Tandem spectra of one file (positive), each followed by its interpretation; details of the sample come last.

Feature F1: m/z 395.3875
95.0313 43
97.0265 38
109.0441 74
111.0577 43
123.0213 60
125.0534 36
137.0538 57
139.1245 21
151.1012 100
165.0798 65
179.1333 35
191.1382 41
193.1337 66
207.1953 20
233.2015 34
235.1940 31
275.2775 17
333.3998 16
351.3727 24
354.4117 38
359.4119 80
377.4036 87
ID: The ion is C26H51O2+. This scan alone may not settle the call. Much of the strong signal is not assigned to this ion. It comes off at 29.5 min.

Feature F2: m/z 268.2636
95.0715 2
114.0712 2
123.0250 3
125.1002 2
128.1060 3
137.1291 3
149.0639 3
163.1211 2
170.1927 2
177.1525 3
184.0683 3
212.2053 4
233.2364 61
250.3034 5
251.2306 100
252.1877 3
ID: The ion is C17H34NO+. This scan alone may not settle the call. Much of the strong signal is not assigned to this ion. It comes off at 29.5 min.

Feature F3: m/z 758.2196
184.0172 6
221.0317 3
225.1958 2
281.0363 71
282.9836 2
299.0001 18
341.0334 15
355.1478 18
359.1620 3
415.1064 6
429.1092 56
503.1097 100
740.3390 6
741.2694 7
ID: Reads as siloxane background ion. This scan alone may not settle the call. Estimated probability 0.93. It comes off at 29.7 min.

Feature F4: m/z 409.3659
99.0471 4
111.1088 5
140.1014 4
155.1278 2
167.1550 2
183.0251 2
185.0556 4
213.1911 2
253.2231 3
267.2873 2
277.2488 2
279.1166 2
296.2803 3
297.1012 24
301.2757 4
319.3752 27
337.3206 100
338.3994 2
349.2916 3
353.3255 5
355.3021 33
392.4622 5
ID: The ion is C26H49O3+. This scan alone may not settle the call. Much of the strong signal is not assigned to this ion. It comes off at 29.7 min.

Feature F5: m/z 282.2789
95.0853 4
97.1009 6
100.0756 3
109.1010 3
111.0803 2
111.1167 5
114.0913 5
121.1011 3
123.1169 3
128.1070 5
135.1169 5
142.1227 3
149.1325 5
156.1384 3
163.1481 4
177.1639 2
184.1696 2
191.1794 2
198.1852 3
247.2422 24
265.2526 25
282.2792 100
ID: Tentatively the lipid FA 18:1 amide (C18H35NO, [M+H]+). Estimated probability 0.61. It comes off at 29.7 min.
Peak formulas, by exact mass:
  282.2792 precursor
  265.2526 C18H33O+ (loss of NH3)
  247.2422 C18H31+ (loss of H2O + NH3)
  198.1852 C12H24NO+ (loss of C6H12)
  184.1696 C11H22NO+ (loss of C7H14)
  156.1384 C9H18NO+ (loss of C9H18)
  149.1325 C11H17+ (loss of C7H19NO)
  142.1227 C8H16NO+ (loss of C10H20)
  135.1169 C10H15+ (loss of C8H21NO)
  128.1070 C7H14NO+ (loss of C11H22)
  123.1169 C9H15+ (loss of C9H21NO)
  121.1011 C9H13+ (loss of C9H23NO)
  114.0913 C6H12NO+ (loss of C12H24)
  111.1167 C8H15+ (loss of C10H21NO)
  111.0803 C7H11O+ (loss of C11H25N)
  109.1010 C8H13+ (loss of C10H23NO)
  100.0756 C5H10NO+ (loss of C13H26)
  97.1009 C7H13+ (loss of C11H23NO)
  95.0853 C7H11+ (loss of C11H25NO)

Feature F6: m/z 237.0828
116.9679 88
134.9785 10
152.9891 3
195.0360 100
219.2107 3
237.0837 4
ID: Reads as calcium adduct ion (CaC8H21O3S+). Estimated probability 0.93. It comes off at 29.8 min.

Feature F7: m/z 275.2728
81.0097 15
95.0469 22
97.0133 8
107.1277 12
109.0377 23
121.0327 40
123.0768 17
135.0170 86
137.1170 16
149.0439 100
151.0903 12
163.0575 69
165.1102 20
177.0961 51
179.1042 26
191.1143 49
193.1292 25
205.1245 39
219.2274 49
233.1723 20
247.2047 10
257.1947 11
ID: The ion is C20H35+. This scan alone may not settle the call. Much of the strong signal is not assigned to this ion. It comes off at 30.0 min.

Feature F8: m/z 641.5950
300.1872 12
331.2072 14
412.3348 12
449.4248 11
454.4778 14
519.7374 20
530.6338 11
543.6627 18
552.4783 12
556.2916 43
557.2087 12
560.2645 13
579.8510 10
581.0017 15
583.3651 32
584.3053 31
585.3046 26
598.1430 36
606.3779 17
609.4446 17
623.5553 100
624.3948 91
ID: The ion is C40H78N2NaO2+. This ion alone may not settle the call. It comes off at 30.1 min.

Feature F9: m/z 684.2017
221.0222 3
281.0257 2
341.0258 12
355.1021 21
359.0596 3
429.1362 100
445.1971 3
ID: Reads as siloxane background ion. This scan alone may not settle the call. Estimated probability 0.93. It comes off at 30.1 min.

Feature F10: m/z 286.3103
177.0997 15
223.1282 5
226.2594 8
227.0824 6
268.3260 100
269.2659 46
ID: The ion is C18H40NO+. This scan alone may not settle the call. It comes off at 30.2 min.

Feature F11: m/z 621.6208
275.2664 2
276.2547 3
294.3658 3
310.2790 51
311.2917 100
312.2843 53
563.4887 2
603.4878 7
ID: Ion formula probably C40H79N2O2+. What was isolated is the M+2 isotope of that ion. It comes off at 30.2 min.

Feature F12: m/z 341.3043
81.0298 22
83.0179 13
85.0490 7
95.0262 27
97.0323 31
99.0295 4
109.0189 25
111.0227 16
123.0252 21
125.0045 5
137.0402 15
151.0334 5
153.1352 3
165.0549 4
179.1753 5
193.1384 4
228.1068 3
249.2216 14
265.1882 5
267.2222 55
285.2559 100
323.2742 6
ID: Ion formula probably C21H41O3+. This scan alone may not settle the call. It comes off at 30.4 min.

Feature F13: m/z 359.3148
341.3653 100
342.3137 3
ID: Ion formula probably C21H43O4+. This scan alone may not settle the call. Much of the strong signal is not assigned to this ion. It comes off at 30.4 min.

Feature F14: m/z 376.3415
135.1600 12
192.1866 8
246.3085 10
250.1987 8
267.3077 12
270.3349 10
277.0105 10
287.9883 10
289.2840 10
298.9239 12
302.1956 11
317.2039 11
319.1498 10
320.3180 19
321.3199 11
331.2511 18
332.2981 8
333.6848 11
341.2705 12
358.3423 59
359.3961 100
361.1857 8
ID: Ion formula probably C21H46NO4+. It comes off at 30.5 min.

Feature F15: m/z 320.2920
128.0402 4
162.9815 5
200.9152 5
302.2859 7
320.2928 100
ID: Ion formula probably C19H39NNaO+. This ion alone may not settle the call. It comes off at 30.6 min.

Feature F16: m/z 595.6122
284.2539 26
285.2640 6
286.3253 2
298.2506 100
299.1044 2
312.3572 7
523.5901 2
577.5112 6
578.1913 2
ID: The ion is C38H79N2O2+. This scan alone may not settle the call. It comes off at 30.8 min.

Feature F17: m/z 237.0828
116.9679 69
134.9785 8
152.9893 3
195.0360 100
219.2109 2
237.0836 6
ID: Reads as calcium adduct ion (CaC8H21O3S+). Estimated probability 0.93. It comes off at 30.9 min.

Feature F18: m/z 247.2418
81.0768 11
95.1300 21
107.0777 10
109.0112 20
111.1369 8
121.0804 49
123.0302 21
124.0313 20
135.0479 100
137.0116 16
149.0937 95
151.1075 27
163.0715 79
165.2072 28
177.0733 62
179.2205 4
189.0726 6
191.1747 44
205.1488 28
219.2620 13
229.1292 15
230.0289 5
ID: The ion is C18H31+. This scan alone may not settle the call. Much of the strong signal is not assigned to this ion. It comes off at 30.9 min.

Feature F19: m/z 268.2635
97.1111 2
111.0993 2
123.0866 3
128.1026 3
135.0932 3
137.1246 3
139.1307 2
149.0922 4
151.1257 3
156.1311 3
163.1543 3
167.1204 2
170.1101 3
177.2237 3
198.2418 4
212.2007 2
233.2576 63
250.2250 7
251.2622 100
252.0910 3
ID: The ion is C17H34NO+. This scan alone may not settle the call. It comes off at 31.0 min.

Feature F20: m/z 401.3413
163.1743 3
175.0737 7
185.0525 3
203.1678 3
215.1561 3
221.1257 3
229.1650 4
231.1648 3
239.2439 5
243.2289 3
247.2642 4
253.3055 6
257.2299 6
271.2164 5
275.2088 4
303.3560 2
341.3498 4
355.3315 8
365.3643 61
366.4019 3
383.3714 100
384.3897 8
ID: Ion formula probably C27H45O2+. This scan alone may not settle the call. Much of the strong signal is not assigned to this ion. It comes off at 31.1 min.

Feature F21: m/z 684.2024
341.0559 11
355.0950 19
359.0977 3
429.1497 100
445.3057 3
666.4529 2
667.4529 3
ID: Reads as siloxane background ion. This scan alone may not settle the call. Estimated probability 0.93. It comes off at 31.1 min.

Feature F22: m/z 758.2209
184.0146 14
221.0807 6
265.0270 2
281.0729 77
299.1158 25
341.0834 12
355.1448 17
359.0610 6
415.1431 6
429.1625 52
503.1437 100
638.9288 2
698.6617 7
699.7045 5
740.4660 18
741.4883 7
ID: Reads as siloxane background ion. This scan alone may not settle the call. Estimated probability 0.93. It comes off at 31.2 min.

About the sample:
Source: Homo sapiens
Acquired on: LTQ Orbitrap Velos
Method: lipidomics, positive mode
Time: 12 hours
Treatment: MERS-CoV delta16 mutant infection
Material: Calu-3 2B4 cells
Title: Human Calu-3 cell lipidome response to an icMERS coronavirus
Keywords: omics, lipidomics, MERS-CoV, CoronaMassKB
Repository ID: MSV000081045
